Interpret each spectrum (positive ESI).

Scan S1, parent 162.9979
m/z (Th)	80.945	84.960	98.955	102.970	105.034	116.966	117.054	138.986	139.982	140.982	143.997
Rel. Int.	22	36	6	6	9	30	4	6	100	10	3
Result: Reads as inorganic or metal-containing ion. This scan alone may not settle the call. Confidence 0.78. Observed at 0.8 min.

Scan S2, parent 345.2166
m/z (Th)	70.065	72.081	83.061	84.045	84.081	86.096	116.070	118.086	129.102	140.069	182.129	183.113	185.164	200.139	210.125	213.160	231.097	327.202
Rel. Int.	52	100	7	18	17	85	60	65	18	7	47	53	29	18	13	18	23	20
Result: Fragments with one fitting formula: 118.086 C5H12NO2+, 116.070 C5H10NO2+, 86.096 C5H12N+, 84.081 C5H10N+, 84.045 C4H6NO+, 83.061 C4H7N2+, 72.081 C4H10N+, 70.065 C4H8N+. Formula candidates: C20H29N2O3+ 0.29. Observed at 0.8 min.

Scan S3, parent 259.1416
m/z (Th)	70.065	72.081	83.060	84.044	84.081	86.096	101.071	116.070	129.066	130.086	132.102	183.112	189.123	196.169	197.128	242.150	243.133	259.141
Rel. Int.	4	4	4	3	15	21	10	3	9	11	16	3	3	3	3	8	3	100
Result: Fragments with one fitting formula: 129.066 C5H9N2O2+, 116.070 C5H10NO2+, 101.071 C4H9N2O+, 86.096 C5H12N+, 84.081 C5H10N+, 84.044 C4H6NO+, 83.060 C4H7N2+, 72.081 C4H10N+, 70.065 C4H8N+. Observed at 0.8 min.

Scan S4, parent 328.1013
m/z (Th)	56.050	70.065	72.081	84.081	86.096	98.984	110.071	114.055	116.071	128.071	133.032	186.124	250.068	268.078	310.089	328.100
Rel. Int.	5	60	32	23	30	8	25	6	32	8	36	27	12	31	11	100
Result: Ion C12H19NNaO8+, likely [M+Na]+ of C12H19NO8; structure open. Confidence 0.73. Observed at 0.8 min.
Peak assignments: 328.100 C12H19NNaO8+ precursor; 310.089 C12H17NNaO7+ (loss of H2O); 268.078 C10H15NNaO6+ (loss of C2H4O2); 250.068 C10H13NNaO5+ (loss of C2H6O3); 128.071 C6H10NO2+; 116.071 C5H10NO2+; 114.055 C5H8NO2+; 86.096 C5H12N+; 84.081 C5H10N+; 72.081 C4H10N+; 70.065 C4H8N+; 56.050 C3H6N+

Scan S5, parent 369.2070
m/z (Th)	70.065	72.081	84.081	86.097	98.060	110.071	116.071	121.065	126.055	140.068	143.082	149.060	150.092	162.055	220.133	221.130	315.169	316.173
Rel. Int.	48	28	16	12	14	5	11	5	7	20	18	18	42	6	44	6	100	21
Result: Fragments with one fitting formula: 150.092 C9H12NO+, 143.082 C6H11N2O2+, 116.071 C5H10NO2+, 98.060 C5H8NO+, 86.097 C5H12N+, 84.081 C5H10N+, 72.081 C4H10N+, 70.065 C4H8N+. Observed at 1.0 min.

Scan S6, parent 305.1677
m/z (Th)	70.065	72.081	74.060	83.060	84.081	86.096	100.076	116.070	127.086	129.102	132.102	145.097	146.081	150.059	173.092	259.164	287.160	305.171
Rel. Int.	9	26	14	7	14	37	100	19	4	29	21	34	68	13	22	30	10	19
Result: Fragments with one fitting formula: 86.096 C5H12N+, 84.081 C5H10N+, 83.060 C4H7N2+, 74.060 C3H8NO+, 72.081 C4H10N+, 70.065 C4H8N+. Observed at 1.0 min.

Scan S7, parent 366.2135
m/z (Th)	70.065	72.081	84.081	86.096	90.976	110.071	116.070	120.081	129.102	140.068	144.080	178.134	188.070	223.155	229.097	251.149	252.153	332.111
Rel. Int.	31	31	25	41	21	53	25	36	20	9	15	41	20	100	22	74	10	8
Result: Tentatively CC(C)CC(N)C(=O)NC(Cc1cnc[nH]1)C(=O)N1CCCC1C(=O)O or a related isomer (C17H27N5O4, [M+H]+). Confidence 0.52. Observed at 1.0 min.
Peak assignments: 251.149 C12H19N4O2+; 223.155 C11H19N4O+; 188.070 C11H10NO2+; 178.134 C10H16N3+; 129.102 C6H13N2O+; 120.081 C8H10N+; 116.070 C5H10NO2+; 110.071 C5H8N3+; 86.096 C5H12N+; 84.081 C5H10N+; 72.081 C4H10N+; 70.065 C4H8N+
Ranked candidates for C17H27N5O4 [M+H]+: CC(C)CC(N)C(=O)NC(Cc1cnc[nH]1)C(=O)N1CCCC1C(=O)O 0.04; CC(C)CC(NC(=O)C(N)Cc1cnc[nH]1)C(=O)N1CCCC1C(=O)O 0.04; CCC(C)C(NC(=O)C(N)Cc1cnc[nH]1)C(=O)N1CCCC1C(=O)O 0.04; something else 0.88

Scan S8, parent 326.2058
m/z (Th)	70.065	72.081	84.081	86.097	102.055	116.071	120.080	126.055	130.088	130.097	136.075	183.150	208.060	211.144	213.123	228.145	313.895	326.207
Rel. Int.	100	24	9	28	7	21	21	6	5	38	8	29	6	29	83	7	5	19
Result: Tentatively Ile-Pro-Pro, CCC(C)C(N)C(=O)N1CCCC1C(=O)N1CCCC1C(=O)O or a related isomer (C16H27N3O4, [M+H]+). Likely class: Polypeptides. Confidence 0.55. Observed at 1.0 min.
Peak assignments: 326.207 C16H28N3O4+ precursor; 213.123 C10H17N2O3+; 211.144 C11H19N2O2+; 183.150 C10H19N2O+; 136.075 C8H10NO+; 130.097 C5H12N3O+; 126.055 C6H8NO2+; 120.080 C8H10N+; 116.071 C5H10NO2+; 102.055 C4H8NO2+; 86.097 C5H12N+; 84.081 C5H10N+; 72.081 C4H10N+; 70.065 C4H8N+
Ranked candidates for C16H27N3O4 [M+H]+: Ile-Pro-Pro, CCC(C)C(N)C(=O)N1CCCC1C(=O)N1CCCC1C(=O)O 0.55; Leu-Pro-Pro, CC(C)CC(N)C(=O)N1CCCC1C(=O)N1CCCC1C(=O)O 0.13; something else 0.32

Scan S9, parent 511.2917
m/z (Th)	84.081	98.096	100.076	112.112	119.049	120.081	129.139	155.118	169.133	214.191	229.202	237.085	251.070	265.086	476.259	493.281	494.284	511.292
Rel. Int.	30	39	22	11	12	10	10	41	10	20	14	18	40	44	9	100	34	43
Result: Ion C28H39N4O5+, likely [M+H]+ of C28H38N4O5; structure open. Confidence 0.77. Observed at 0.5 min.
Peak assignments: 511.292 C28H39N4O5+ precursor; 493.281 C28H37N4O4+ (loss of H2O); 265.086 C17H13O3+; 251.070 C16H11O3+; 229.202 C11H25N4O+; 214.191 C11H24N3O+; 169.133 C9H17N2O+; 155.118 C8H15N2O+; 129.139 C7H17N2+; 120.081 C8H10N+; 119.049 C8H7O+; 112.112 C7H14N+; 100.076 C5H10NO+; 98.096 C6H12N+; 84.081 C5H10N+

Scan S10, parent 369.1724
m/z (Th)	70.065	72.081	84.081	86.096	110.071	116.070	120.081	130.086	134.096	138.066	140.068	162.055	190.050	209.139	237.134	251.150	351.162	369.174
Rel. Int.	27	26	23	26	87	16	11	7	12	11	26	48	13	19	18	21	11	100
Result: Losses from the precursor: H2O to 351.162. Fragments with one fitting formula: 138.066 C6H8N3O+, 134.096 C9H12N+, 130.086 C6H12NO2+, 120.081 C8H10N+, 116.070 C5H10NO2+, 86.096 C5H12N+, 84.081 C5H10N+, 72.081 C4H10N+, 70.065 C4H8N+. Observed at 0.6 min.

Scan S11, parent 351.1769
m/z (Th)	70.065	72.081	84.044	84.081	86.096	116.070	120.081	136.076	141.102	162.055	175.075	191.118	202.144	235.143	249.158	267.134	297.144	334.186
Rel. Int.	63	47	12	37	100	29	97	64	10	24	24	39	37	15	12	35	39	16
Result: Best ion formula, uncertain: C14H27N2O8+. Confidence 0.57. Observed at 0.7 min.
Peak assignments: 297.144 C14H21N2O5+ (loss of 3 H2O); 267.134 C13H19N2O4+ (loss of CH8O4); 235.143 C13H19N2O2+; 202.144 C10H20NO3+; 191.118 C11H15N2O+; 175.075 C11H11O2+; 162.055 C9H8NO2+; 141.102 C7H13N2O+; 136.076 C8H10NO+; 120.081 C8H10N+; 116.070 C5H10NO2+; 86.096 C5H12N+; 84.081 C5H10N+; 84.044 C4H6NO+; 72.081 C4H10N+; 70.065 C4H8N+

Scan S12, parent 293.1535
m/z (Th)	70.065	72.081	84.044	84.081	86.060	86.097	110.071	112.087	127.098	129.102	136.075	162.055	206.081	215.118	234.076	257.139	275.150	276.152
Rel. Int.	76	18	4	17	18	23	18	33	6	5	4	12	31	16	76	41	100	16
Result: Fragments with one fitting formula: 127.098 C5H11N4+, 110.071 C5H8N3+, 86.097 C5H12N+, 86.060 C4H8NO+, 84.081 C5H10N+, 72.081 C4H10N+, 70.065 C4H8N+. Observed at 0.7 min.

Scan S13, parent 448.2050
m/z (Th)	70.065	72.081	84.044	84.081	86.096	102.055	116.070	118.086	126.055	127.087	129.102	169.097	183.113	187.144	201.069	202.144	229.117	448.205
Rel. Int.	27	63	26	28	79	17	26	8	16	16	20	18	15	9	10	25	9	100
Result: Fragments with one fitting formula: 127.087 C6H11N2O+, 118.086 C5H12NO2+, 116.070 C5H10NO2+, 102.055 C4H8NO2+, 86.096 C5H12N+, 84.081 C5H10N+, 84.044 C4H6NO+, 72.081 C4H10N+, 70.065 C4H8N+. Observed at 0.6 min.

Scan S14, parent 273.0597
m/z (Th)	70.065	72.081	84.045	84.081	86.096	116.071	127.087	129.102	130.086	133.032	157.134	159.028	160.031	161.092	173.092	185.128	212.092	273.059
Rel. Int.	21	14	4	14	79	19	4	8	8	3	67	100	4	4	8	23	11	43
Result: Best ion formula, uncertain: C10H10N4NaO4+. Observed at 0.5 min.

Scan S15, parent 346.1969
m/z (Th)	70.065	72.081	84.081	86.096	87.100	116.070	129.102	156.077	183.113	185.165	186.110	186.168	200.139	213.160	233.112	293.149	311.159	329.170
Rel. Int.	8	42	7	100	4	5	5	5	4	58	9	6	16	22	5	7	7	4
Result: Ion C15H28N3O6+, likely [M+H]+ of C15H27N3O6; structure open. Likely class: Polypeptides. Confidence 0.95. Observed at 0.6 min.
Peak assignments: 311.159 C15H23N2O5+ (loss of H2O + NH3); 293.149 C15H21N2O4+ (loss of 2 H2O + NH3); 233.112 C9H17N2O5+; 213.160 C11H21N2O2+; 200.139 C9H18N3O2+; 185.165 C10H21N2O+; 156.077 C6H10N3O2+; 129.102 C6H13N2O+; 116.070 C5H10NO2+; 86.096 C5H12N+; 84.081 C5H10N+; 72.081 C4H10N+; 70.065 C4H8N+
Ranked candidates for C15H27N3O6 [M+H]+: Val-Leu-Asp, CC(C)CC(NC(=O)C(N)C(C)C)C(=O)NC(CC(=O)O)C(=O)O 0.11; Val-Ile-Asp, CCC(C)C(NC(=O)C(N)C(C)C)C(=O)NC(CC(=O)O)C(=O)O 0.05; Leu-Val-Asp, CC(C)CC(N)C(=O)NC(C(=O)NC(CC(=O)O)C(=O)O)C(C)C 0.03; something else 0.81

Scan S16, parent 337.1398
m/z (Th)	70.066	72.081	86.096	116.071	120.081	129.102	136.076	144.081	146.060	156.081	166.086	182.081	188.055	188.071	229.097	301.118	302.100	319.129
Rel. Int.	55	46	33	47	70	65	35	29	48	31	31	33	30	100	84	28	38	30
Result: Ion C16H21N2O6+, likely [M+H]+ of C16H20N2O6; structure open. This scan alone may not settle the call. Confidence 0.72. Observed at 1.0 min.
Peak assignments: 319.129 C16H19N2O5+ (loss of H2O); 301.118 C16H17N2O4+ (loss of 2 H2O); 229.097 C13H13N2O2+; 188.071 C11H10NO2+; 188.055 C7H10NO5+; 182.081 C9H12NO3+; 166.086 C9H12NO2+; 156.081 C11H10N+; 146.060 C9H8NO+; 144.081 C10H10N+; 136.076 C8H10NO+; 129.102 C6H13N2O+; 120.081 C8H10N+; 116.071 C5H10NO2+; 86.096 C5H12N+; 72.081 C4H10N+; 70.066 C4H8N+

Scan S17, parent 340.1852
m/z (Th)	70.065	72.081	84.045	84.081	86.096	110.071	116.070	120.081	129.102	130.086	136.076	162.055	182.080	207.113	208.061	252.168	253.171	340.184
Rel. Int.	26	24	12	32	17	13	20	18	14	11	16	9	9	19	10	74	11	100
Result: Best ion formula, uncertain: C14H27N3NaO5+. This ion alone may not settle the call. Confidence 0.66. Observed at 0.6 min.
Peak assignments: 340.184 C14H27N3NaO5+ precursor; 252.168 C11H23N3NaO2+ (loss of C3H4O3); 207.113 C11H15N2O2+; 182.080 C7H13NNaO3+; 162.055 C9H8NO2+; 136.076 C8H10NO+; 130.086 C6H12NO2+; 129.102 C6H13N2O+; 120.081 C8H10N+; 116.070 C5H10NO2+; 110.071 C5H8N3+; 86.096 C5H12N+; 84.081 C5H10N+; 84.045 C4H6NO+; 72.081 C4H10N+; 70.065 C4H8N+

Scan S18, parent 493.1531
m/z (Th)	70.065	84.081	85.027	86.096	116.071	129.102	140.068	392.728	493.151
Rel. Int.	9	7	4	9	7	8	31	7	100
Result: Fragments with one fitting formula: 116.071 C5H10NO2+, 86.096 C5H12N+, 85.027 C4H5O2+, 84.081 C5H10N+, 70.065 C4H8N+. Observed at 0.7 min.

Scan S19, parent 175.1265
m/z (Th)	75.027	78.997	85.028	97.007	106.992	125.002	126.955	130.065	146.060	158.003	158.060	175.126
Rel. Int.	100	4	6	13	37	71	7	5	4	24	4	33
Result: Ion C8H19N2S+, likely [M+H]+ of C8H18N2S; structure open. Much of the strong signal is not assigned to this ion. Observed at 1.0 min.

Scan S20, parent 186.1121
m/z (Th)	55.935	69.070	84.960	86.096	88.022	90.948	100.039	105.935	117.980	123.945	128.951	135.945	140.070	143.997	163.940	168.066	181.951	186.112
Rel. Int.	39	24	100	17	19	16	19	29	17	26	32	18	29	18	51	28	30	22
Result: Best ion formula, uncertain: C9H16NO3+. Much of the strong signal is not assigned to this ion. Observed at 0.7 min.

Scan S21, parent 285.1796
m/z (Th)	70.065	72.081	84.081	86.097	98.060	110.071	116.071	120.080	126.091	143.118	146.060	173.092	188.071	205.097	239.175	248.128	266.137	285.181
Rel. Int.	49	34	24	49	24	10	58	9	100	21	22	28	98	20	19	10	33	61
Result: Ion C14H25N2O4+, likely [M+H]+ of C14H24N2O4; structure open. Confidence 0.90. Observed at 0.8 min.
Peak assignments: 285.181 C14H25N2O4+ precursor; 239.175 C13H23N2O2+ (loss of CH2O2); 205.097 C11H13N2O2+ (loss of C3H12O2); 173.092 C7H13N2O3+; 146.060 C9H8NO+; 143.118 C7H15N2O+; 126.091 C7H12NO+; 120.080 C8H10N+; 116.071 C5H10NO2+; 98.060 C5H8NO+; 86.097 C5H12N+; 84.081 C5H10N+; 72.081 C4H10N+; 70.065 C4H8N+

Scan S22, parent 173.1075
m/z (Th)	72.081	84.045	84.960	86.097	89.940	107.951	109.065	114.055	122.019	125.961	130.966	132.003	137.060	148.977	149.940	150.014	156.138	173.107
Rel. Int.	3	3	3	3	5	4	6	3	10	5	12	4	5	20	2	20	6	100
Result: No annotation. Observed at 0.7 min.

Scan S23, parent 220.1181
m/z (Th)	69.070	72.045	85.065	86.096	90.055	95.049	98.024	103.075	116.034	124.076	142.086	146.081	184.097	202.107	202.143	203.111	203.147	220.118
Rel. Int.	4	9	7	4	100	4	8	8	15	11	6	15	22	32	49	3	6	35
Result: [M+H]+ of C9H17NO5, probably pantothenic acid, CC(C)(CO)C(O)C(=O)NCCC(=O)O. Confidence 0.85. Observed at 0.6 min.
Peak assignments: 220.118 C9H18NO5+ precursor; 202.107 C9H16NO4+ (loss of H2O); 184.097 C9H14NO3+ (loss of 2 H2O); 146.081 C6H12NO3+ (*NC(=O)C(O)C(C)(C)CO); 142.086 C7H12NO2+ (loss of C2H6O3); 124.076 C7H10NO+ (loss of C2H8O4); 116.034 C4H6NO3+ (*C(=O)NCCC(=O)O); 103.075 C5H11O2+ (*C(O)C(C)(C)CO); 98.024 C4H4NO2+; 90.055 C3H8NO2+; 85.065 C5H9O+; 72.045 C3H6NO+
Ranked candidates for C9H17NO5 [M+H]+: pantothenic acid, CC(C)(CO)C(O)C(=O)NCCC(=O)O 0.85; something else 0.15

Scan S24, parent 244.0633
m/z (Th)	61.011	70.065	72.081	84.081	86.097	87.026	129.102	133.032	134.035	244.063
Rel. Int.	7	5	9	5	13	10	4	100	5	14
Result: Formula candidates: C10H14NO4S+ 0.85. Top candidate: [M+H]+ of C10H13NO4S. Assuming C10H14NO4S+: peaks explained: 133.032 C5H9O2S+, 87.026 C4H7S+, 84.081 C5H10N+, 72.081 C4H10N+, 70.065 C4H8N+, 61.011 C2H5S+. Observed at 0.9 min.

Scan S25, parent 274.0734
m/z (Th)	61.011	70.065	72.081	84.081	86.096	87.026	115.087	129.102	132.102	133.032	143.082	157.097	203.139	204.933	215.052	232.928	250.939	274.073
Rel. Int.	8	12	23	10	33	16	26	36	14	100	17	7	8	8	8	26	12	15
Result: Best ion formula, uncertain: C11H16NO5S+. This scan alone may not settle the call. Confidence 0.74. Observed at 0.9 min.
Peak assignments: 274.073 C11H16NO5S+ precursor; 133.032 C5H9O2S+; 87.026 C4H7S+; 86.096 C5H12N+; 84.081 C5H10N+; 72.081 C4H10N+; 70.065 C4H8N+; 61.011 C2H5S+
Ranked candidates for C11H15NO5S [M+H]+: O=C(CCc1cccc(O)c1)NCCS(=O)(=O)O (in silico) 0.12; something else 0.88

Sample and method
Sample origin: Mus musculus
Instrument: Q Exactive
Method: C18 UHPLC, Q Exactive, positive mode
Strain: C57BL/6N
Material: feces
Data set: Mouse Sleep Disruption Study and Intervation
Tags: Sleep Disruption
